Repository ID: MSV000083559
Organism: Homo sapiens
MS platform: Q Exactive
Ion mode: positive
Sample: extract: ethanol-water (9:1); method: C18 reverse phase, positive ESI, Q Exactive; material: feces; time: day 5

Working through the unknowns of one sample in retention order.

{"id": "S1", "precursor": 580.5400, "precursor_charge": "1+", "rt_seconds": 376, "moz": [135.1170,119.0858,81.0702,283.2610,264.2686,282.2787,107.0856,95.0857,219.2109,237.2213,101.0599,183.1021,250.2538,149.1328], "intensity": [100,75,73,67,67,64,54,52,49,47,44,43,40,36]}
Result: Low-mass fragments fit 149.1328 C11H17+, 135.1170 C10H15+, 119.0858 C9H11+, 107.0856 C8H11+, 95.0857 C7H11+, 81.0702 C6H9+.

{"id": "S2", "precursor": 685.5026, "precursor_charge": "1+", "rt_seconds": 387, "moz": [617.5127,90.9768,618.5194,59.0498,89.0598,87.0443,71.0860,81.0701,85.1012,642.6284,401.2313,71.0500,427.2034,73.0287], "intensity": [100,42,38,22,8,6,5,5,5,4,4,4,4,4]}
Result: Low-mass fragments fit 89.0598 C4H9O2+, 87.0443 C4H7O2+, 71.0860 C5H11+, 59.0498 C3H7O+.

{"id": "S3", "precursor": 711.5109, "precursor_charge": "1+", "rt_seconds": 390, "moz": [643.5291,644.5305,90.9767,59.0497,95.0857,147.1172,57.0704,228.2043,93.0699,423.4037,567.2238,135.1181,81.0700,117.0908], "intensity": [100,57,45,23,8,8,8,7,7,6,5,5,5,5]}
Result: Low-mass fragments fit 147.1172 C11H15+, 95.0857 C7H11+, 93.0699 C7H9+, 81.0700 C6H9+, 59.0497 C3H7O+, 57.0704 C4H9+.

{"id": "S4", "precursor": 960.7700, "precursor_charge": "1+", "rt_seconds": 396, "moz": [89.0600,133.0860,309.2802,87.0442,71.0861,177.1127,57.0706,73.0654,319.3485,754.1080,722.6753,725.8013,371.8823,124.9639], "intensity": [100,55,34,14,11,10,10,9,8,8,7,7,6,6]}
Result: Low-mass fragments fit 89.0600 C4H9O2+, 87.0442 C4H7O2+, 73.0654 C4H9O+, 71.0861 C5H11+, 57.0706 C4H9+.

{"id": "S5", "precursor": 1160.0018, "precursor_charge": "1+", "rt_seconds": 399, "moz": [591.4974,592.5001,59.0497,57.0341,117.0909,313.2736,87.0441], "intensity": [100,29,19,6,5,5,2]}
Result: Ion formula C70H136NaO10+; adduct and structure open. Another ion of the same compound would help confirm this. Some main peaks are unassigned, so the spectrum may be mixed.

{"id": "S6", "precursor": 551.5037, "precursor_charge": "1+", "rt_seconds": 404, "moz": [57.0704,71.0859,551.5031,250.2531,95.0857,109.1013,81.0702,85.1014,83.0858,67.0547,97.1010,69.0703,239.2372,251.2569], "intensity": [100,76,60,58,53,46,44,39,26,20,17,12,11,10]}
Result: Fragment formulas: 109.1013 C8H13+, 95.0857 C7H11+, 85.1014 C6H13+, 81.0702 C6H9+, 71.0859 C5H11+, 57.0704 C4H9+. Tentative composition C35H67O4+.

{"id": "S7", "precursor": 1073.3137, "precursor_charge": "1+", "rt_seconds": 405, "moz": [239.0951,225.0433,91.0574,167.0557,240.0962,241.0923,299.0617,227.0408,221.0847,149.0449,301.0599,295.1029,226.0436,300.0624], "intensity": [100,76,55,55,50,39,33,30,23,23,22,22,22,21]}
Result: Reads as siloxane background ion. This scan alone may not settle the call. Estimated probability 0.93.

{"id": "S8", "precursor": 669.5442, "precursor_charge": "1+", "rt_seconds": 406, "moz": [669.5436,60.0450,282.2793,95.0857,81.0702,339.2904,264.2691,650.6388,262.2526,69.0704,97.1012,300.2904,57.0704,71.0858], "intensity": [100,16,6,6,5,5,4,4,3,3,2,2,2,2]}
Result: Low-mass fragments fit 97.1012 C7H13+, 95.0857 C7H11+, 81.0702 C6H9+, 71.0858 C5H11+, 69.0704 C5H9+, 60.0450 C2H6NO+, 57.0704 C4H9+. Candidate ion formulas, none certain: C38H73N2O7+ 0.10.

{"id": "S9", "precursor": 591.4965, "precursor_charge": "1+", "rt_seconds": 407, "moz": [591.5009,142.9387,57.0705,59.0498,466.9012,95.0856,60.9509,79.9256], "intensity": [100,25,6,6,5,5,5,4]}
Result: Ion formula C35H68NaO5+; adduct and structure open. Another ion of the same compound would help confirm this.

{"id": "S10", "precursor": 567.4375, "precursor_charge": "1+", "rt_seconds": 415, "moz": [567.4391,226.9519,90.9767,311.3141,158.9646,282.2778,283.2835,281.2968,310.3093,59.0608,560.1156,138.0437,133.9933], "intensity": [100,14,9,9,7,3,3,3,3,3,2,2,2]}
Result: Tentative composition C35H60NaO4+. Another ion of the same compound would help confirm this.

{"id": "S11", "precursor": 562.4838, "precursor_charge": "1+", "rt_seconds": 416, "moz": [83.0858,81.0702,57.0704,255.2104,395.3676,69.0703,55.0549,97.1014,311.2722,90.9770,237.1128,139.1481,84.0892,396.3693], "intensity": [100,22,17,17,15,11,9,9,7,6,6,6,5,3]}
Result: Fragments: 255.2104 C19H27+, 83.0858 C6H11+, 81.0702 C6H9+, 57.0704 C4H9+. Tentatively CCC(C=CC(C)C1CCC2C3CC=C4CC(OCCOCCOCCO)CCC4(C)C3CCC12C)C(C)C (C35H60O4, [M+NH4]+). Estimated probability 0.57.
Candidates for C35H60O4 [M+NH4]+, with the chance of each: 0.57 CCC(C=CC(C)C1CCC2C3CC=C4CC(OCCOCCOCCO)CCC4(C)C3CCC12C)C(C)C; 0.43 something else

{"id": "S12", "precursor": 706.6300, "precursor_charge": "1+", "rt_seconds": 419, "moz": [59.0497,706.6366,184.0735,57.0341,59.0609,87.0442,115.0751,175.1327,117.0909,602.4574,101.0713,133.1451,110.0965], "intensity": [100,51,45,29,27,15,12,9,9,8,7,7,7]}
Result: Low-mass fragments fit 133.1451 C5H17N4+, 110.0965 C7H12N+, 101.0713 C4H9N2O+, 87.0442 C4H7O2+, 59.0609 C2H7N2+, 59.0497 C3H7O+, 57.0341 C3H5O+.

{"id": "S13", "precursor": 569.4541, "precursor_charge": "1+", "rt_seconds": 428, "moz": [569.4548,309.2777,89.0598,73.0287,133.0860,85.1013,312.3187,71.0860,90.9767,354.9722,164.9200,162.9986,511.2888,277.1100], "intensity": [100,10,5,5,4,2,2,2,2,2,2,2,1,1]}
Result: Low-mass fragments fit 89.0598 C4H9O2+, 85.1013 C6H13+, 73.0287 C3H5O2+, 71.0860 C5H11+.

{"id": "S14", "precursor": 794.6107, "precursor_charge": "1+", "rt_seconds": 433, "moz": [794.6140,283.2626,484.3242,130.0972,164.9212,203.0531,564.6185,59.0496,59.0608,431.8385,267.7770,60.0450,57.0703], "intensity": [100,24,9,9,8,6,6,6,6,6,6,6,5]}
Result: Probably HexCer 38:1;O3, C44H85NO9, as [M+Na]+. Another ion of the same compound would help confirm this. Estimated probability 0.89.

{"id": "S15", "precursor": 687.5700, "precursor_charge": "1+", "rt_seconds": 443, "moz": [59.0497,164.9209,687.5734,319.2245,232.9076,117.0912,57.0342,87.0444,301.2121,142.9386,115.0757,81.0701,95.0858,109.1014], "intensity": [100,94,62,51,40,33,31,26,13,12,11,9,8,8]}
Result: Low-mass fragments fit 115.0757 C6H11O2+, 109.1014 C8H13+, 95.0858 C7H11+, 87.0444 C4H7O2+, 81.0701 C6H9+, 59.0497 C3H7O+, 57.0342 C3H5O+.
